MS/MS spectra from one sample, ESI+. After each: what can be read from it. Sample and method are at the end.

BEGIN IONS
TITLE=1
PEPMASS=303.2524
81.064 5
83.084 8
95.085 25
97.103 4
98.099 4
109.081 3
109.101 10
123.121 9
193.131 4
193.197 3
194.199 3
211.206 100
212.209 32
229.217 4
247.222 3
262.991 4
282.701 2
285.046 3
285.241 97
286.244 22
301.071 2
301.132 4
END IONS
A weak lead: MG 14:0, C17H34O4, [M+H]+. Estimated probability 0.54. Retention time: 6.5 min.
Annotated peaks: 83.084: C6H11+; 95.085: C7H11+; 109.101: C8H13+; 211.206: C14H27O+ loss of C3H8O3; 229.217: C14H29O2+ loss of C3H6O2; 285.241: C17H33O3+ loss of H2O

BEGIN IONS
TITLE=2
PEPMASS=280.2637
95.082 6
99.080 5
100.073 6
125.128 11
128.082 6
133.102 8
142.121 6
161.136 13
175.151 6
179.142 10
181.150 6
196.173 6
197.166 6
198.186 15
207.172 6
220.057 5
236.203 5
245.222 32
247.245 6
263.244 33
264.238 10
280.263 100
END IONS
The ion is C18H34NO+. This scan alone may not settle the call. Retention time: 6.8 min.

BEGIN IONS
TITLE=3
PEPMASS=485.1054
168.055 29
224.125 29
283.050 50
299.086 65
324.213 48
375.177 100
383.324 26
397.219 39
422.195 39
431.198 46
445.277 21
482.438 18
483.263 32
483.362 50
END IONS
Tentative composition C23H21F3N2NaO3S+. This ion alone may not settle the call. Retention time: 7.1 min.

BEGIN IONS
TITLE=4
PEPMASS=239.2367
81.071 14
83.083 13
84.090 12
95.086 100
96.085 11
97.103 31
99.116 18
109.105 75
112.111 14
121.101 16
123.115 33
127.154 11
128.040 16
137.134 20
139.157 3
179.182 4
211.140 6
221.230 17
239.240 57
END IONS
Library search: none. No formula scored well. Small ions: 99.116 C7H15+, 81.071 C6H9+. Retention time: 7.2 min.

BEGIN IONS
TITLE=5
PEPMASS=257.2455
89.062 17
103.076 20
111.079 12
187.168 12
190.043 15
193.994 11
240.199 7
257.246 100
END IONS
Tentative composition C16H33O2+. Retention time: 7.2 min.

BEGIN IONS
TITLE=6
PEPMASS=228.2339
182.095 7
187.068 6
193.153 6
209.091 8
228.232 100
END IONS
Tentative composition C14H30NO+. This scan alone may not settle the call. Retention time: 7.3 min.

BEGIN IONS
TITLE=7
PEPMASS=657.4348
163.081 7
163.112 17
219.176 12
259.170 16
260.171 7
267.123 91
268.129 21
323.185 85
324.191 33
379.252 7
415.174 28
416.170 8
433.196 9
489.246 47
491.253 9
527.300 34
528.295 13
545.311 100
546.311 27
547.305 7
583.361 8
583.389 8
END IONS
Tentatively CC(C)(C)c1cc(CCC(=O)OCC(CO)(CO)COC(=O)CCc2cc(C(C)(C)C)c(O)c(C(C)(C)C)c2)cc(C(C)(C)C)c1O (C39H60O8, [M+H]+). Likely class: Benzene and substituted derivatives. Estimated probability 0.56. Retention time: 7.4 min.
Annotated peaks: 163.112: C11H15O+; 219.176: C15H23O+; 259.170: C17H23O2+; 267.123: C14H19O5+; 323.185: C18H27O5+; 415.174: C23H27O7+; 489.246: C27H37O8+; 527.300: C31H43O7+; 545.311: C31H45O8+; 583.361: C35H51O7+ loss of C4H10O
Possible structures for C39H60O8 [M+H]+ (probability): CC(C)(C)c1cc(CCC(=O)OCC(CO)(CO)COC(=O)CCc2cc(C(C)(C)C)c(O)c(C(C)(C)C)c2)cc(C(C)(C)C)c1O: 0.56; CC(C)(C)c1cc(CCC(=O)OCC(C)(COC(=O)CCc2cc(C(C)(C)C)c(O)c(C(C)(C)C)c2)C(O)O)cc(C(C)(C)C)c1O: 0.04; not listed: 0.40

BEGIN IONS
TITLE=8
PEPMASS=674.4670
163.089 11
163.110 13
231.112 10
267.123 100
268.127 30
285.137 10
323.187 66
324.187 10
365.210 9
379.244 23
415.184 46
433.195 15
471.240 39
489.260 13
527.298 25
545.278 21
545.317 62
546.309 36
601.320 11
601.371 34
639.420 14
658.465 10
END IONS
Tentative composition C39H64NO8+. This scan alone may not settle the call. Estimated probability 0.86. Retention time: 7.4 min.
Annotated peaks: 163.110: C11H15O+; 267.123: C14H19O5+; 365.210: C24H29O3+; 379.244: C22H35O5+; 546.309: C30H44NO8+; 601.371: C35H53O8+ loss of C4H11N; 639.420: C39H59O7+ loss of H2O + NH3

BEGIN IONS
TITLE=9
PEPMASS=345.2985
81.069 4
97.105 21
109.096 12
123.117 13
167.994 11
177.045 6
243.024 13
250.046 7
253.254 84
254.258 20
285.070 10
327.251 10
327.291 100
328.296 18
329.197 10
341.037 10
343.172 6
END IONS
Probably MG 17:0, C20H40O4, as [M+H]+. Estimated probability 0.76. Retention time: 7.5 min.
Annotated peaks: 123.117: C9H15+; 253.254: C17H33O+ loss of C3H8O3; 327.291: C20H39O3+ loss of H2O

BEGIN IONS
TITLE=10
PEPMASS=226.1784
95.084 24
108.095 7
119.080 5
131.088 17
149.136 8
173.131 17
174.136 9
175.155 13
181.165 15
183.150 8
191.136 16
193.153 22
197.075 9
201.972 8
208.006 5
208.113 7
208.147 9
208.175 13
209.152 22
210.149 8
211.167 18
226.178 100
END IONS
Tentative composition C13H24NO2+. This scan alone may not settle the call. Retention time: 7.7 min.

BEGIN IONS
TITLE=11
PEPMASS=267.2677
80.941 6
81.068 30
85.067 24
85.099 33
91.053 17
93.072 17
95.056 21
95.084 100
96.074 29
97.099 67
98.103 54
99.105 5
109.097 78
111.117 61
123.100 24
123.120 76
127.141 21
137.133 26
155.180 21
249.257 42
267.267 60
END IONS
Ion C18H35O+, likely [M+H]+ of C18H34O; structure open. Retention time: 7.8 min.

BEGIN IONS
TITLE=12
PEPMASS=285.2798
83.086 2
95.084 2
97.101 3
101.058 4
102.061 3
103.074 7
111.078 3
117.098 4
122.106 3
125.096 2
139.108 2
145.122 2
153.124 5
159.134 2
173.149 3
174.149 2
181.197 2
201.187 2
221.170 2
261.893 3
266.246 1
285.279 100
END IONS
The ion is C18H37O2+. This scan alone may not settle the call. Retention time: 8.2 min.

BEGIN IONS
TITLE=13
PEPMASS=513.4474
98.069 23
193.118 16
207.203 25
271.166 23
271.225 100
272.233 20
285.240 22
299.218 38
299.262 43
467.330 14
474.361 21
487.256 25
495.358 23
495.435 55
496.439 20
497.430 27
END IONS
Tentative composition C31H61O5+. Retention time: 8.4 min.

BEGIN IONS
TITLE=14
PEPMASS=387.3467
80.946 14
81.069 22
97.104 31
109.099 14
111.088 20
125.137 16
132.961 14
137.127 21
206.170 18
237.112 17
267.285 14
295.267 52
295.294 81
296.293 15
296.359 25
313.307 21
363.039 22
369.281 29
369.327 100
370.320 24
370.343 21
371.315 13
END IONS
Tentative composition C23H47O4+. This scan alone may not settle the call. Some main peaks are unassigned, so the spectrum may be mixed. Retention time: 8.4 min.

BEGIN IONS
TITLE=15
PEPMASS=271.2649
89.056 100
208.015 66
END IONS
Tentative composition C17H35O2+. This scan alone may not settle the call. Retention time: 8.6 min.

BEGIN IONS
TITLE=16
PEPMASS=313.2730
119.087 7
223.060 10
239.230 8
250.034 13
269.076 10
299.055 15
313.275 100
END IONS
Tentative composition C19H37O3+. This scan alone may not settle the call. Retention time: 8.7 min.

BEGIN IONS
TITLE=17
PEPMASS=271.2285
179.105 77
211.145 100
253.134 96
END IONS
The ion is C16H31O3+. Possibly formed in the source. Retention time: 8.7 min.

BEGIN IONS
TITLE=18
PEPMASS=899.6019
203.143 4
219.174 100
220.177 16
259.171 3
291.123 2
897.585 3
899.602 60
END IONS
Tentative composition C56H83O9+. Estimated probability 0.67. Retention time: 8.8 min.
Annotated peaks: 219.174: C15H23O+; 899.602: precursor
Possible structures for C56H84O10 [M+H-H2O]+ (probability): CC(C)(C)c1cc(CCC(=O)OCC(CO)(COC(=O)CCc2cc(C(C)(C)C)c(O)c(C(C)(C)C)c2)COC(=O)CCc2cc(C(C)(C)C)c(O)c(C(C)(C)C)c2)cc(C(C)(C)C)c1O: 0.32; not listed: 0.68

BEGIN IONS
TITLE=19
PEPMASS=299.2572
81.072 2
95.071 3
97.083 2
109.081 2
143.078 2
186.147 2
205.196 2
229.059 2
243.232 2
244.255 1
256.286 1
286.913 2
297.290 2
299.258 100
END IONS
Tentative composition C18H35O3+. This scan alone may not settle the call. Retention time: 8.8 min.

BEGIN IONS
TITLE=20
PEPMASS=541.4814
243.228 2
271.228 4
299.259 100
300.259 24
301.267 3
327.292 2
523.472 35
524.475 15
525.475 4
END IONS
Ion C33H65O5+, likely [M+H]+ of C33H64O5; structure open. Estimated probability 0.97. Retention time: 8.9 min.
Annotated peaks: 271.228: C16H31O3+; 299.259: C18H35O3+; 523.472: C33H63O4+ loss of H2O

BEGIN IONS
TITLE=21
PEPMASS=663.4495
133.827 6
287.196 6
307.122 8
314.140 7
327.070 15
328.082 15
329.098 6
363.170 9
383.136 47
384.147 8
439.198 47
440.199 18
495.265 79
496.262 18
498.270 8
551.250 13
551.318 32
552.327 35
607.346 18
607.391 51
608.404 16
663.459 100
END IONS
Likely Tris(2,4-di-tert-butylphenyl)phosphate, CC(C)(C)c1ccc(OP(=O)(Oc2ccc(C(C)(C)C)cc2C(C)(C)C)Oc2ccc(C(C)(C)C)cc2C(C)(C)C)c(C(C)(C)C)c1 (C42H63O4P, [M+H]+). Likely class: Organic phosphoric acids and derivatives. Estimated probability 0.78. Retention time: 9.0 min.
Annotated peaks: 383.136: C22H24O4P+; 439.198: C26H32O4P+; 495.265: C30H40O4P+; 607.391: C38H56O4P+ loss of C4H8; 663.459: precursor
Possible structures for C42H63O4P [M+H]+ (probability): Tris(2,4-di-tert-butylphenyl)phosphate, CC(C)(C)c1ccc(OP(=O)(Oc2ccc(C(C)(C)C)cc2C(C)(C)C)Oc2ccc(C(C)(C)C)cc2C(C)(C)C)c(C(C)(C)C)c1: 0.78; not listed: 0.22

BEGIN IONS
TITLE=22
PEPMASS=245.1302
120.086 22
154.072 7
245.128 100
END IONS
Tentative composition C14H17N2O2+. This scan alone may not settle the call. Retention time: 9.2 min.

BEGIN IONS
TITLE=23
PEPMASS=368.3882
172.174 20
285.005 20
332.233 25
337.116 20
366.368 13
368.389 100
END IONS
Tentative composition C24H50NO+. This scan alone may not settle the call. Retention time: 9.5 min.

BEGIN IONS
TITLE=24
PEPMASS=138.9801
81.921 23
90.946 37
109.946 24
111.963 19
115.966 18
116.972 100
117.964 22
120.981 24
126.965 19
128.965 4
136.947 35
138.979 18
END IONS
Reads as inorganic or metal-containing ion. This scan alone may not settle the call. Estimated probability 0.73. Retention time: 10.0 min.

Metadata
Sample origin: Staphylococcus saprophyticus
MS platform: maXis
Sample: extract: methanol; medium: Tryptic Soy Broth; material: bacterial culture supernatant extract; setting: healthy human skin isolate
Dataset: Staphylococcus healthy skin isolates
Accession: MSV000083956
